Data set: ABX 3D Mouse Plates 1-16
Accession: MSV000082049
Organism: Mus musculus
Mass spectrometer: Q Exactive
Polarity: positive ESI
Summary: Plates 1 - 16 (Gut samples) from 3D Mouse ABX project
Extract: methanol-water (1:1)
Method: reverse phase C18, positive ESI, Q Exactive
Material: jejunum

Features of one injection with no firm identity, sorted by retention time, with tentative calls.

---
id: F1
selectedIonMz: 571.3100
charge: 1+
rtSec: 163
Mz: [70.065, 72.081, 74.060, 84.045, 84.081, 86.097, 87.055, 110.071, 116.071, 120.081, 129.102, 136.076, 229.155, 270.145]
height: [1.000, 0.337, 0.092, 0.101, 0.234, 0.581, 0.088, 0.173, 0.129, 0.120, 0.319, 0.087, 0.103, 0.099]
annotation: ["C4H8N+", "C4H10N+", "C3H8NO+", "C4H6NO+", "C5H10N+", "C5H12N+", "C3H7N2O+", "C5H8N3+", "C5H10NO2+", "C8H10N+", null, "C8H10NO+", "C11H21N2O3+", "C12H20N3O4+"]
ID: Ion formula probably C25H43N6O9+. The call may need more than this one scan.

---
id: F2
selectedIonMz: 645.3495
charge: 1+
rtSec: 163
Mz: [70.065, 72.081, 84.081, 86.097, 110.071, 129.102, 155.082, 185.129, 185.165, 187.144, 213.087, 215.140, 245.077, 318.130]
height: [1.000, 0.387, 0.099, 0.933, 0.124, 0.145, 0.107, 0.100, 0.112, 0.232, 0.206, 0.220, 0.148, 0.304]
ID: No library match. No formula scored well. Fragments with one fitting formula: 155.082 C7H11N2O2+, 110.071 C5H8N3+, 86.097 C5H12N+, 84.081 C5H10N+, 72.081 C4H10N+, 70.065 C4H8N+. Commonly read as 86.097 (leucine or isoleucine immonium), 70.065 (proline immonium), though other structures fit.

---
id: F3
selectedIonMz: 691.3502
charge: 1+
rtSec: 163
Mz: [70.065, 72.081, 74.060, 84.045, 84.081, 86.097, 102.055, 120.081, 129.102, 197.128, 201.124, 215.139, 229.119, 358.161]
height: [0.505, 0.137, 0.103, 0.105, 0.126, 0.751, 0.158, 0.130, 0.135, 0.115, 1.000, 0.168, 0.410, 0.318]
annotation: ["C4H8N+", "C4H10N+", "C3H8NO+", "C4H6NO+", "C5H10N+", "C5H12N+", "C4H8NO2+", "C8H10N+", null, "C10H17N2O2+", "C9H17N2O3+", "C10H19N2O3+", "C10H17N2O4+", null]
ID: Ion formula probably C29H51N6O13+.

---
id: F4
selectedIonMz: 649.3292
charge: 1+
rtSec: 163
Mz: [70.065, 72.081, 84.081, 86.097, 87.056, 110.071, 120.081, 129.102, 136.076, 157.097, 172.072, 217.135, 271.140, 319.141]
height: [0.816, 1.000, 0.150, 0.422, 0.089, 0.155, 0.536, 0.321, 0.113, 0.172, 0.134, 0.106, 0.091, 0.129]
annotation: ["C4H8N+", "C4H10N+", "C5H10N+", "C5H12N+", "C3H7N2O+", "C5H8N3+", "C8H10N+", null, "C8H10NO+", "C7H13N2O2+", "C6H10N3O3+", "C13H17N2O+", null, null]
ID: Ion C29H45N8O9+, likely [M+H]+ of C29H44N8O9; structure open.

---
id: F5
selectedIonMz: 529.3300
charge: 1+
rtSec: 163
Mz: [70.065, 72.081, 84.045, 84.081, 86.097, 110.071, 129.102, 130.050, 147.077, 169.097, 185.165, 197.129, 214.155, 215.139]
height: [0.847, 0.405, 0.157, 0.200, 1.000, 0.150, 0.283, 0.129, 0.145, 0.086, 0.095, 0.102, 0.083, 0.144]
annotation: ["C4H8N+", "C4H10N+", "C4H6NO+", "C5H10N+", "C5H12N+", null, null, "C5H8NO3+", "C5H11N2O3+", "C8H13N2O2+", "C10H21N2O+", "C10H17N2O2+", null, "C10H19N2O3+"]
ID: Ion formula probably C27H49N2O6S+. The call may need more than this one scan.

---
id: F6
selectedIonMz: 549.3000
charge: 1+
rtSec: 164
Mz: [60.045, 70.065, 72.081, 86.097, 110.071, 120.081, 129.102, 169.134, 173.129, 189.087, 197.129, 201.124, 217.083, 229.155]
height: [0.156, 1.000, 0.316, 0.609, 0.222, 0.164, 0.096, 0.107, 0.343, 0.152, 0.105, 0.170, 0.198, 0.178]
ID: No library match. Tentative formulas, best first: C29H45N2O6S+ 0.54. Under C29H45N2O6S+: fragments: 229.155 C11H21N2O3+, 217.083 C8H13N2O5+, 201.124 C9H17N2O3+, 197.129 C10H17N2O2+, 189.087 C7H13N2O4+, 173.129 C8H17N2O2+, 169.134 C9H17N2O+, 120.081 C8H10N+, 86.097 C5H12N+, 72.081 C4H10N+, 70.065 C4H8N+, 60.045 C2H6NO+.

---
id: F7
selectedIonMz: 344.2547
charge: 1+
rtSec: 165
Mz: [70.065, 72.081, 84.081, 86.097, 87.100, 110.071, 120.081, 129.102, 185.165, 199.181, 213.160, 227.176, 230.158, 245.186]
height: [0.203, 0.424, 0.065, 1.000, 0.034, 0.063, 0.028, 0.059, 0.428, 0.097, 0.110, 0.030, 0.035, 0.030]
annotation: ["C4H8N+", "C4H10N+", "C5H10N+", "C5H12N+", null, "C5H8N3+", null, null, "C10H21N2O+ loss of C7H13NO3", "C11H23N2O+ loss of C6H11NO3", "C11H21N2O2+ loss of C6H13NO2", null, null, null]
ID: Tentatively Val-Leu-Ile, CCC(C)C(NC(=O)C(CC(C)C)NC(=O)C(N)C(C)C)C(=O)O or a related isomer (C17H33N3O4, [M+H]+). Class: Polypeptides.
Candidates for C17H33N3O4 [M+H]+, with the chance of each: 0.06 Val-Ile-Ile, CCC(C)C(NC(=O)C(NC(=O)C(N)C(C)C)C(C)CC)C(=O)O | 0.04 Val-Ile-Leu, CCC(C)C(NC(=O)C(N)C(C)C)C(=O)NC(CC(C)C)C(=O)O | 0.03 Val-Leu-Ile, CCC(C)C(NC(=O)C(CC(C)C)NC(=O)C(N)C(C)C)C(=O)O | 0.87 not listed

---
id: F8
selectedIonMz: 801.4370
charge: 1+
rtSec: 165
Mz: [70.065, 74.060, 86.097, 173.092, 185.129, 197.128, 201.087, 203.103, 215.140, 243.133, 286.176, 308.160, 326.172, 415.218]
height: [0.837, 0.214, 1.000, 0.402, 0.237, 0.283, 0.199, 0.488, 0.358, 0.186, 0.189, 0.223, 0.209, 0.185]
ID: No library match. No formula scored well. Fragments with one fitting formula: 173.092 C7H13N2O3+, 86.097 C5H12N+, 74.060 C3H8NO+, 70.065 C4H8N+. Commonly read as 86.097 (leucine or isoleucine immonium), 70.065 (proline immonium), though other structures fit.
